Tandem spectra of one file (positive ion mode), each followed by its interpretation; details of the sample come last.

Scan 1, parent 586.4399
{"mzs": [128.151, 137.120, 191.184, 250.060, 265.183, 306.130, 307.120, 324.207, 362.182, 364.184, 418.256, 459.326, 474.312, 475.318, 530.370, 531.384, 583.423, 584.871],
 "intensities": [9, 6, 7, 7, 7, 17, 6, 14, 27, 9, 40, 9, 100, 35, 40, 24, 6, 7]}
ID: Likely formula C36H60NO3P ([M+H]+, ion C36H61NO3P+). Likely class: Benzene and substituted derivatives. Confidence 0.79. RT = 8.2 min.
Assigned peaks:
m/z 250.060 C12H13NO3P+
m/z 474.312 C28H45NO3P+
m/z 530.370 C32H53NO3P+ loss of C4H8
Candidates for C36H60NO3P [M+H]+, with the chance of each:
CCCCN(CCCC)P(=O)(Oc1ccc(C(C)(C)C)cc1C(C)(C)C)Oc1ccc(C(C)(C)C)cc1C(C)(C)C (in silico) (0.11)
CC(C)(C)c1cc(C(C)(C)C)c(OP(N)(=O)Oc2c(C(C)(C)C)cc(C(C)(C)C)cc2C(C)(C)C)c(C(C)(C)C)c1 (in silico) (0.03)
not listed (0.86)

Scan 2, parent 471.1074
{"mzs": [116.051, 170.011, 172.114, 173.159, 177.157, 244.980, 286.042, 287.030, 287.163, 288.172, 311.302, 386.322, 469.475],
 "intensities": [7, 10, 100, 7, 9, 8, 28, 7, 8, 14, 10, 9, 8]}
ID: Best ion formula, uncertain: C26H16N4NaO4+. Another ion of the same compound would help confirm this. RT = 8.3 min

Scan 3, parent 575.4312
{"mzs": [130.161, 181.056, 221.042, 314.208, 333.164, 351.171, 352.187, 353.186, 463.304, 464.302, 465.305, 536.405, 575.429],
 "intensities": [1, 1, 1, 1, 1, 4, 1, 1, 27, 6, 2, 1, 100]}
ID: Likely formula C33H60O6 ([M+Na]+, ion C33H60NaO6+). This scan alone may not settle the call. Confidence 0.72. RT = 8.1 min.
Assigned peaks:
m/z 463.304 C25H44NaO6+
m/z 575.429 precursor
Candidates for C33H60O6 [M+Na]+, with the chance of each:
tris(2-ethylhexyl) cyclohexane-1,2,4-tricarboxylate, CCCCC(CC)COC(=O)C1CCC(C(=O)OCC(CC)CCCC)C(C(=O)OCC(CC)CCCC)C1 (0.22)
tris(2-ethylhexyl) cyclohexane-1,3,5-tricarboxylate, CCCCC(CC)COC(=O)C1CC(C(=O)OCC(CC)CCCC)CC(C(=O)OCC(CC)CCCC)C1 (0.07)
tris(2-ethylhexyl) cyclohexane-1,2,3-tricarboxylate, CCCCC(CC)COC(=O)C1CCCC(C(=O)OCC(CC)CCCC)C1C(=O)OCC(CC)CCCC (0.03)
not listed (0.68)

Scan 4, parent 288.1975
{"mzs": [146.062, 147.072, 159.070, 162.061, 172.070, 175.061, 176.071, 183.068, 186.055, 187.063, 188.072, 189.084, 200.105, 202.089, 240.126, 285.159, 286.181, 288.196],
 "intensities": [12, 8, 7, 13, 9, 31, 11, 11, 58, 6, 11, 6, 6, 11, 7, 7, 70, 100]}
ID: Reads as calcium adduct ion (CaC17H30N+). Confidence 0.56. RT = 8.3 min

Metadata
Source: Pseudomonas aeruginosa
Mass spectrometer: microTOF LC
Sample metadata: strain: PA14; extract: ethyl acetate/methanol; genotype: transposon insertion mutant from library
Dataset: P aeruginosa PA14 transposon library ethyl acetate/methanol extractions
Keywords: proteomics
Repository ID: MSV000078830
